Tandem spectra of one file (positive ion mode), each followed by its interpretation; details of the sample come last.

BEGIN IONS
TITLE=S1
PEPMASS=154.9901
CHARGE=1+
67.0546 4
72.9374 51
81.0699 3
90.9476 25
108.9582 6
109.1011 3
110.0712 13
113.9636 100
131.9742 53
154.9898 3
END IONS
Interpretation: Likely inorganic or metal-containing ion. Eluted at 154 s.

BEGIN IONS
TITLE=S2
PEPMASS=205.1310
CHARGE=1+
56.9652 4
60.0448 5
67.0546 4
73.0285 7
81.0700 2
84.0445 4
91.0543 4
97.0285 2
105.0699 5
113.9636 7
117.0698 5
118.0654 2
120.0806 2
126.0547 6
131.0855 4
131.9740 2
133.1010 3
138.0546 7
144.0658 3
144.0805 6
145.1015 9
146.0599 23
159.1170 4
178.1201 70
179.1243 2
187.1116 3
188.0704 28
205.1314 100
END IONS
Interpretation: Precursor loses HCN to 178.1201. Ion formula probably C10H18N2NaO+. Eluted at 151 s.

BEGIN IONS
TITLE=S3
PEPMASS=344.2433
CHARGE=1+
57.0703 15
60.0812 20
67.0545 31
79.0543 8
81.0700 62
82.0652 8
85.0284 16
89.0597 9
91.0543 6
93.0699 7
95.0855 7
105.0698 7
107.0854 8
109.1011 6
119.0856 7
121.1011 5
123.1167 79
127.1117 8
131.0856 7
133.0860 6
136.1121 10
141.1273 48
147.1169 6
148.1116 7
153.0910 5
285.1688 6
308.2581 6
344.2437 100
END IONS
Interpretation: Ion C18H34NO5+, likely [M+H]+ of C18H33NO5; structure open. Eluted at 173 s.

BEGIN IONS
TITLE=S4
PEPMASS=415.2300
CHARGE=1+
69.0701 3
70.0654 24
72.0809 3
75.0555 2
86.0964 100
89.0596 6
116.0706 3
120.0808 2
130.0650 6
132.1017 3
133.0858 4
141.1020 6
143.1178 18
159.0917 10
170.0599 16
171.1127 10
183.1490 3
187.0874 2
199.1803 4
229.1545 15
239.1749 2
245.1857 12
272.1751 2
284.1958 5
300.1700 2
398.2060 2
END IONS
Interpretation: Fragments with one fitting formula: 171.1127 C8H15N2O2+, 159.0917 C10H11N2+, 143.1178 C7H15N2O+, 86.0964 C5H12N+, 70.0654 C4H8N+. Often a marker: 86.0964 (leucine or isoleucine immonium), 70.0654 (proline immonium); isomers are possible. Ranked ion formulas (unconfirmed): C17H31N6O6+, score 0.33. Eluted at 154 s.

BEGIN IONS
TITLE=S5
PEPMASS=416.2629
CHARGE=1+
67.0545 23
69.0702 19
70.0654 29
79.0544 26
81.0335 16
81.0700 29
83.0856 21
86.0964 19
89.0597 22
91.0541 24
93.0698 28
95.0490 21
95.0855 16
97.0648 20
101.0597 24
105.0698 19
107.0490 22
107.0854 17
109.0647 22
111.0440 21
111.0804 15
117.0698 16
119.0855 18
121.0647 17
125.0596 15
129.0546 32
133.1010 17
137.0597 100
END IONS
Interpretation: Ion formula probably C21H38NO7+. Eluted at 170 s.

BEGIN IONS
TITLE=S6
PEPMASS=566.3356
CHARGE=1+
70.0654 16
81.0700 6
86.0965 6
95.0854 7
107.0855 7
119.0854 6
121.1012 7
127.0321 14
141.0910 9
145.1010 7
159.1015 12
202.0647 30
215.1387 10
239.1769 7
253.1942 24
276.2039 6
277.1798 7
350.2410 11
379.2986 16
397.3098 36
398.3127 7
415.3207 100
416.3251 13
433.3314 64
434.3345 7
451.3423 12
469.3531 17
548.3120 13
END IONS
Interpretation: The ion is C27H52NO9S+. A better scan would help confirm this. Eluted at 178 s.

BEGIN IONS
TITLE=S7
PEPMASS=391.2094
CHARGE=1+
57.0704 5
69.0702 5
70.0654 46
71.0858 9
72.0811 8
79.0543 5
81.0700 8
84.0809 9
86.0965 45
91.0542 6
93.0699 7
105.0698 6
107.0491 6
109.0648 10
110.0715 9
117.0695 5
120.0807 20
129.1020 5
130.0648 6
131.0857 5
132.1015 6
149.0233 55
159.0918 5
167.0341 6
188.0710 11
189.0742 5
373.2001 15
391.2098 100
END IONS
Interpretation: Precursor loses H2O to 373.2001. Fragments with one fitting formula: 120.0807 C8H10N+, 109.0648 C7H9O+, 86.0965 C5H12N+, 84.0809 C5H10N+, 70.0654 C4H8N+. Often a marker: 120.0807 (phenylalanine immonium), 86.0965 (leucine or isoleucine immonium), 84.0809 (lysine or pipecolate immonium); isomers are possible. Eluted at 153 s.

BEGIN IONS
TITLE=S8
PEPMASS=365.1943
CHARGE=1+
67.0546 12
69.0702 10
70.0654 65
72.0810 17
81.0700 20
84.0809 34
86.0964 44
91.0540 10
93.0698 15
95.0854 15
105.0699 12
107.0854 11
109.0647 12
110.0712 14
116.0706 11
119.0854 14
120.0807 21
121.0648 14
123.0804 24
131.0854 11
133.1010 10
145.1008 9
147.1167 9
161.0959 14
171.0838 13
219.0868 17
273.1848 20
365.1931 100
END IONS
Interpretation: Fragments with one fitting formula: 123.0804 C8H11O+, 120.0807 C8H10N+, 86.0964 C5H12N+, 84.0809 C5H10N+, 70.0654 C4H8N+. Often a marker: 120.0807 (phenylalanine immonium), 86.0964 (leucine or isoleucine immonium), 84.0809 (lysine or pipecolate immonium); isomers are possible. Eluted at 149 s.

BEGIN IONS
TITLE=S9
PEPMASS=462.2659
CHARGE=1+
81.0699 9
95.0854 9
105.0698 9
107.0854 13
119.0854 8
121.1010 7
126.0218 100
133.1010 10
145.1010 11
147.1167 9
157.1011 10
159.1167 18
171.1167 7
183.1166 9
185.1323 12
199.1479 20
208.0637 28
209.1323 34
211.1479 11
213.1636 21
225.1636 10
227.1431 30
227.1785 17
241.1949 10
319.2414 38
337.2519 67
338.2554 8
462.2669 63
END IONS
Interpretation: Ion formula probably C26H40NO4S+. Eluted at 158 s.

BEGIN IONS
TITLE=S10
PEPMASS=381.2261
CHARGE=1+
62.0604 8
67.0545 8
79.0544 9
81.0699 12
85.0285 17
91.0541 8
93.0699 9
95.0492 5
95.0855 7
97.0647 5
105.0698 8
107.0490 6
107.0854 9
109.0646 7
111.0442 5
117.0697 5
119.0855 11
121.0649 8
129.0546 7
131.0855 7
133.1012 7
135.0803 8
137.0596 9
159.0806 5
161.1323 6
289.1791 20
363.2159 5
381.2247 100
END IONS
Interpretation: Precursor loses H2O to 363.2159. Ion formula probably C21H33O6+. Eluted at 174 s.

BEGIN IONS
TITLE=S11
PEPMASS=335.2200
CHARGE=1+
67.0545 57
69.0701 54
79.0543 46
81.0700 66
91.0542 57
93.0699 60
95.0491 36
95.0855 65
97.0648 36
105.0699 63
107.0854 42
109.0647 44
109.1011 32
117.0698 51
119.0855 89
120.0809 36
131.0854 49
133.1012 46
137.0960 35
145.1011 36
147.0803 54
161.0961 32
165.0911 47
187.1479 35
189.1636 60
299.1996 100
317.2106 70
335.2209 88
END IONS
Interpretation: Precursor loses H2O to 317.2106, 2 H2O to 299.1996, C6H10O4 to 189.1636. Fragments with one fitting formula: 119.0855 C9H11+, 105.0699 C8H9+, 95.0855 C7H11+, 93.0699 C7H9+, 81.0700 C6H9+. Eluted at 171 s.

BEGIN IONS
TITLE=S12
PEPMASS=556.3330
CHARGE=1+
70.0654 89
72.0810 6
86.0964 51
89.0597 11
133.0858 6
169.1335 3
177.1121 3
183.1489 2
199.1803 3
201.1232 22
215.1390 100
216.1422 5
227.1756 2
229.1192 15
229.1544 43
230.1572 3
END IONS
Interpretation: Ion formula probably C26H46N5O8+. Eluted at 151 s.

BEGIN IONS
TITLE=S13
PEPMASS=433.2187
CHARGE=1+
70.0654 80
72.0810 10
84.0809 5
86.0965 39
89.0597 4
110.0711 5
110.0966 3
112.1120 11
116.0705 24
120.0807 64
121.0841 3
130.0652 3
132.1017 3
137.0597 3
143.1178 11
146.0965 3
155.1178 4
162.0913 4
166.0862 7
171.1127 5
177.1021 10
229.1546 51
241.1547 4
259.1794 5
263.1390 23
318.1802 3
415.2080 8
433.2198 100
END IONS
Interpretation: Precursor loses H2O to 415.2080. Fragments with one fitting formula: 143.1178 C7H15N2O+, 120.0807 C8H10N+, 116.0705 C5H10NO2+, 86.0965 C5H12N+, 70.0654 C4H8N+. Often a marker: 120.0807 (phenylalanine immonium), 86.0965 (leucine or isoleucine immonium), 70.0654 (proline immonium); isomers are possible. Ranked ion formulas (unconfirmed): C20H29N6O5+, score 0.48; C19H33N2O9+, score 0.17. Eluted at 154 s.

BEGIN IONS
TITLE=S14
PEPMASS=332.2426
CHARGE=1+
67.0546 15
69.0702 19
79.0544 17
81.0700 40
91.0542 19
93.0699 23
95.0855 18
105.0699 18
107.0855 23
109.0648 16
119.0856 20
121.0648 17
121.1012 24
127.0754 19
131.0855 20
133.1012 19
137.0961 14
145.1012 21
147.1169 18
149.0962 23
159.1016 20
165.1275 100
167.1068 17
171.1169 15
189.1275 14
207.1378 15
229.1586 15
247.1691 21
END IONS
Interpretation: Ion formula probably C17H34NO5+. Eluted at 179 s.
Structure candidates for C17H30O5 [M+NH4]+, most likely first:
CC(=O)OC1CCC(C)(O)C2C(O)C(C(C)CO)CCC12C 0.07
CC(=O)OC1C(C(C)CO)CC(O)C2(C)CCC(O)C(C)C12 0.03
other 0.90

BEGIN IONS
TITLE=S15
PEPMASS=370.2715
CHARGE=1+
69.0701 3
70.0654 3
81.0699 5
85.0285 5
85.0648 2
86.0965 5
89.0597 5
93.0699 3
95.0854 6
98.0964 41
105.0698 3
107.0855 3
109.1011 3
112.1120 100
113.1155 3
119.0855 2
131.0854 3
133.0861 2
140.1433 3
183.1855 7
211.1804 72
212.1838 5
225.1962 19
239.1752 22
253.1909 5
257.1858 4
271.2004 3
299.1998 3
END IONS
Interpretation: Ion C19H36N3O4+, likely [M+H]+ of C19H35N3O4; structure open. Eluted at 172 s.

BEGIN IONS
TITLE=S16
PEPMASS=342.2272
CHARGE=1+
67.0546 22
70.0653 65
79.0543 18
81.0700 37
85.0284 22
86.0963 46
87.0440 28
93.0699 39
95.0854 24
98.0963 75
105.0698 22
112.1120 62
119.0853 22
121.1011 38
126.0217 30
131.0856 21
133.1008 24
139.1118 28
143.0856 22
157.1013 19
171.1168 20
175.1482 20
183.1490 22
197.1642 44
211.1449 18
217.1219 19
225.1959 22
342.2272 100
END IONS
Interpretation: Ion formula probably C18H32NO5+. A better scan would help confirm this. Eluted at 157 s.

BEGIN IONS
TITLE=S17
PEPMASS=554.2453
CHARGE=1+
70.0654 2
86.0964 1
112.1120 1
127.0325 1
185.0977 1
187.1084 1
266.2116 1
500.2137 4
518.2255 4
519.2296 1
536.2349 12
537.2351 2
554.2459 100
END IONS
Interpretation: Precursor loses H2O to 536.2349, 2 H2O to 518.2255, 3 H2O to 500.2137. Fragments with one fitting formula: 112.1120 C7H14N+, 86.0964 C5H12N+, 70.0654 C4H8N+. Eluted at 172 s.

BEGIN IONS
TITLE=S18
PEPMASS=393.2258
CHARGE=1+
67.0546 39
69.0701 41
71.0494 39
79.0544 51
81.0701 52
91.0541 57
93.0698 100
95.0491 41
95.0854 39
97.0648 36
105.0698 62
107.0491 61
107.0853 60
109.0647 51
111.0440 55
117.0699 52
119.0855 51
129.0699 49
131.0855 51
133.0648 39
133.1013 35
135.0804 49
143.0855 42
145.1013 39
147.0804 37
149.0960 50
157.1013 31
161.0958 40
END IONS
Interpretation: Fragments with one fitting formula: 107.0853 C8H11+, 107.0491 C7H7O+, 105.0698 C8H9+, 93.0698 C7H9+, 91.0541 C7H7+. Often a marker: 91.0541 (benzyl or tropylium); isomers are possible. Eluted at 167 s.

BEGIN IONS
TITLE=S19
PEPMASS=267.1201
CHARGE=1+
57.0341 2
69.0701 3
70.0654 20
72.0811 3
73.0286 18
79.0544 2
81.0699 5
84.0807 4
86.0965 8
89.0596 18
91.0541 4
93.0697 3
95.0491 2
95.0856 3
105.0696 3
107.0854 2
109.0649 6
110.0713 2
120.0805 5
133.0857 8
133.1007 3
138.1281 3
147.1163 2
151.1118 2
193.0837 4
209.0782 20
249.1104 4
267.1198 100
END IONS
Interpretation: Precursor loses H2O to 249.1104. Fragments with one fitting formula: 109.0649 C7H9O+, 89.0596 C4H9O2+, 86.0965 C5H12N+, 73.0286 C3H5O2+, 70.0654 C4H8N+. Often a marker: 89.0596 (polyethylene glycol unit), 86.0965 (leucine or isoleucine immonium), 70.0654 (proline immonium); isomers are possible. Ranked ion formulas (unconfirmed): C10H15N6O3+, score 0.66. Top candidate: [M+H]+ of C10H14N6O3. Eluted at 149 s.

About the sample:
Source given for the study: environmental samples
Instrument: Q Exactive
Preparation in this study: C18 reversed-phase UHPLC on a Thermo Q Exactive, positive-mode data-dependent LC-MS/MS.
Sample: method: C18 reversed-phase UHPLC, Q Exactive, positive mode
Project: EMP 500 Metabolomics
Keywords: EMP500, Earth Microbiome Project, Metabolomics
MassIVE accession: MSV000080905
